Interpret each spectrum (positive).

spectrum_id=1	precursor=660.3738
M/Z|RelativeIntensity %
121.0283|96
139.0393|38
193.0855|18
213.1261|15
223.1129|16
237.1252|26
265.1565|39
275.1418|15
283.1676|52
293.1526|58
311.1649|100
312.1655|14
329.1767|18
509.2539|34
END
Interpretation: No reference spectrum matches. Ranked ion formulas (unconfirmed): C36H54NO10+ (94% of fragment height). It comes off at 9.8 min.

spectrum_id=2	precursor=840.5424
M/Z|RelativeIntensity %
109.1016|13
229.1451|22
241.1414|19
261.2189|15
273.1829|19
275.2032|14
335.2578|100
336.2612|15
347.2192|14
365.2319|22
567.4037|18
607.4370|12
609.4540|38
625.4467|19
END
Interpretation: Ion formula probably C45H78NO13+. It comes off at 9.9 min.
Peak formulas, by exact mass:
109.1016 C8H13+
241.1414 C13H21O4+
261.2189 C18H29O+
273.1829 C18H25O2+
275.2032 C18H27O2+
335.2578 C21H35O3+
347.2192 C21H31O4+
365.2319 C21H33O5+
567.4037 C29H59O10+
607.4370 C32H63O10+
609.4540 C32H65O10+
625.4467 C32H65O11+

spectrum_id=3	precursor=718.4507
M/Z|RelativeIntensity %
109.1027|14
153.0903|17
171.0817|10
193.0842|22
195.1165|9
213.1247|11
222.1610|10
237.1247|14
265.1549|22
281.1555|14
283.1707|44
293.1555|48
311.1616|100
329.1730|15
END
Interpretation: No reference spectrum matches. Ranked ion formulas (unconfirmed): C40H64NO10+ (94% of fragment height). Low-mass fragments fit 109.1027 C8H13+. It comes off at 10.0 min.

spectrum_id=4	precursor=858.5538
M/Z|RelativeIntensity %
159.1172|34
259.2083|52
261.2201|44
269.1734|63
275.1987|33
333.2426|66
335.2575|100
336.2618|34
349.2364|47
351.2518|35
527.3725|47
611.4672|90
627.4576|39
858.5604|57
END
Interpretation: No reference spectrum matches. No formula scored well. It comes off at 10.1 min.

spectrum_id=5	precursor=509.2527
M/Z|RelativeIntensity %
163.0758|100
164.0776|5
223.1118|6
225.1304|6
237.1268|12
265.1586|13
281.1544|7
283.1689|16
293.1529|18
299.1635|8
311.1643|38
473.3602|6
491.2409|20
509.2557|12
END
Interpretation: Ion formula probably C30H37O7+. It comes off at 10.1 min.
Ranked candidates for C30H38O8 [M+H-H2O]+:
0.18 C=C1C(=O)C23C(OC(=O)CCc4ccc(OC)cc4)C1CCC2C12COC3(O)C(O)C1C(C)(C)CCC2O
0.82 none of these
Peak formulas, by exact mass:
163.0758 C10H11O2+
223.1118 C16H15O+
225.1304 C9H21O6+
237.1268 C17H17O+
265.1586 C19H21O+
281.1544 C19H21O2+
283.1689 C19H23O2+
293.1529 C20H21O2+
299.1635 C19H23O3+
311.1643 C20H23O3+ (C10H14O4 lost)
491.2409 C30H35O6+ (H2O lost)
509.2557 precursor

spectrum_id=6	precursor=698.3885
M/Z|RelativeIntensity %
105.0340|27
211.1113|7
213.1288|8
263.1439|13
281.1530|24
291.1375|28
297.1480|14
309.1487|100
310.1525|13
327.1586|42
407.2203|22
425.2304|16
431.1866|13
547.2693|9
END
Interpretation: Tentatively CC1=CC23C(=O)C(C=C(CO)C(O)C2(O)C1OC(=O)C(C)C(C)C)C1C(C)(COC(=O)c2ccccc2)C1(OC(=O)C(C)C(C)C)CC3C or a related isomer (C39H52O10, [M+NH4]+). Likely class: Prenol lipids. It comes off at 10.1 min.
Peak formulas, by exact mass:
105.0340 C7H5O+
211.1113 C15H15O+
213.1288 C15H17O+
263.1439 C19H19O+
281.1530 C19H21O2+
291.1375 C20H19O2+
297.1480 C19H21O3+
309.1487 C20H21O3+
327.1586 C20H23O4+
407.2203 C26H31O4+
425.2304 C26H33O5+
431.1866 C20H31O10+

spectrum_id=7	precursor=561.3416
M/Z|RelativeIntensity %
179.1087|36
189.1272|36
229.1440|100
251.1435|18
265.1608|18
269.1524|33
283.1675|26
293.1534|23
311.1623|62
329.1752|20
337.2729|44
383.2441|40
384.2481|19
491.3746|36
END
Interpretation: Ion formula probably C32H49O8+. It comes off at 10.1 min.
Peak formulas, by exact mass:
189.1272 C13H17O+
229.1440 C12H21O4+
251.1435 C18H19O+
265.1608 C19H21O+
269.1524 C18H21O2+
283.1675 C19H23O2+
293.1534 C20H21O2+
311.1623 C20H23O3+
329.1752 C20H25O4+
337.2729 C21H37O3+
383.2441 C21H35O6+ (C11H14O2 lost)

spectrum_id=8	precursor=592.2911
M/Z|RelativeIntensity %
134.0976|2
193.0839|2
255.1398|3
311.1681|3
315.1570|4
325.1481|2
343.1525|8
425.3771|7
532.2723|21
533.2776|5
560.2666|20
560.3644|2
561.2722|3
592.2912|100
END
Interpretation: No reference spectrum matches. No formula scored well. Neutral losses: CH4O to 560.2666, C2H4O2 to 532.2723. It comes off at 10.2 min.

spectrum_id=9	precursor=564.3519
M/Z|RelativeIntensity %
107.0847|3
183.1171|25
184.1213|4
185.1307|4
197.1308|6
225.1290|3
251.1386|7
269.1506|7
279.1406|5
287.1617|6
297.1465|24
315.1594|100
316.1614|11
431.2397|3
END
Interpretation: Ion formula probably C31H50NO8+. It comes off at 10.3 min.
Peak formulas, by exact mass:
183.1171 C14H15+
185.1307 C14H17+
197.1308 C15H17+
269.1506 C18H21O2+
287.1617 C18H23O3+
297.1465 C19H21O3+
315.1594 C19H23O4+

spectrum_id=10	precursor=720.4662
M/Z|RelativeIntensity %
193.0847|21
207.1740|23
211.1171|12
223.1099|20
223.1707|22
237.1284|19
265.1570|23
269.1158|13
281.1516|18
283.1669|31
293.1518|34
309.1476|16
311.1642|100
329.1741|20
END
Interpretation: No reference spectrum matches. Ranked ion formulas (unconfirmed): C40H66NO10+ (100% of fragment height). It comes off at 10.3 min.

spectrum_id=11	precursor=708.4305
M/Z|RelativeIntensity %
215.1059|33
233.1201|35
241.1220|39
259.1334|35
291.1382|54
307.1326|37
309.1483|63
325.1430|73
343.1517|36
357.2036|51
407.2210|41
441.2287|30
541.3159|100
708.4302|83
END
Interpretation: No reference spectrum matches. No formula scored well. It comes off at 10.4 min.

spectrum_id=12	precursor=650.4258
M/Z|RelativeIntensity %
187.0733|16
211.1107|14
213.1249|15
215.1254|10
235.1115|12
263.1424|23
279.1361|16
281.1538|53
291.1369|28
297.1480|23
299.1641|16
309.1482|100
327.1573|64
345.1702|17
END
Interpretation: Ion formula probably C36H60NO9+. It comes off at 10.4 min.
Peak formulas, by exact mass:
187.0733 C12H11O2+
211.1107 C15H15O+
213.1249 C15H17O+
215.1254 C11H19O4+
235.1115 C17H15O+
263.1424 C19H19O+
279.1361 C19H19O2+
281.1538 C19H21O2+
291.1369 C20H19O2+
297.1480 C19H21O3+
299.1641 C19H23O3+
309.1482 C20H21O3+
327.1573 C20H23O4+
345.1702 C20H25O5+

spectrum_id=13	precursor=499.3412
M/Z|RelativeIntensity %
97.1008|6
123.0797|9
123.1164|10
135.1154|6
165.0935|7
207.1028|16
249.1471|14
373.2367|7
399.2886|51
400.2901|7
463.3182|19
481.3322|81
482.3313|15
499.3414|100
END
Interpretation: Ion formula probably C31H47O5+. It comes off at 10.4 min.
Peak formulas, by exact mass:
97.1008 C7H13+
123.0797 C8H11O+
123.1164 C9H15+
135.1154 C10H15+
207.1028 C12H15O3+
249.1471 C15H21O3+
373.2367 C23H33O4+ (C8H14O lost)
399.2886 C26H39O3+ (C5H8O2 lost)
463.3182 C31H43O3+ (2 H2O lost)
481.3322 C31H45O4+ (H2O lost)
499.3414 precursor

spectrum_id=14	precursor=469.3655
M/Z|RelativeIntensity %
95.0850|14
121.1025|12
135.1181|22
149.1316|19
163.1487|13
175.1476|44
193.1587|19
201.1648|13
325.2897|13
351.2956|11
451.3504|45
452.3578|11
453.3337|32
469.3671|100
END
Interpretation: Ion formula probably C31H49O3+. It comes off at 10.4 min.
Peak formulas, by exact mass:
95.0850 C7H11+
135.1181 C10H15+
149.1316 C11H17+
163.1487 C12H19+
175.1476 C13H19+
193.1587 C13H21O+
201.1648 C15H21+
325.2897 C24H37+ (C7H12O3 lost)
453.3337 C30H45O3+ (CH4 lost)
469.3671 precursor

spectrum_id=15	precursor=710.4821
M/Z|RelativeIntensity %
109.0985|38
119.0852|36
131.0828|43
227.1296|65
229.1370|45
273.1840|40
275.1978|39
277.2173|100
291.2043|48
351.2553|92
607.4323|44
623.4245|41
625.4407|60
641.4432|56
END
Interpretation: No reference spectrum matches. No formula scored well. It comes off at 10.4 min.

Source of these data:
Organism or sample type: Euphorbia cyparissias
Instrument: Maxis II q-TOF
Preparation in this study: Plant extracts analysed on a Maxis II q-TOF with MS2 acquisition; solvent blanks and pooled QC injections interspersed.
Study: Various plant parts
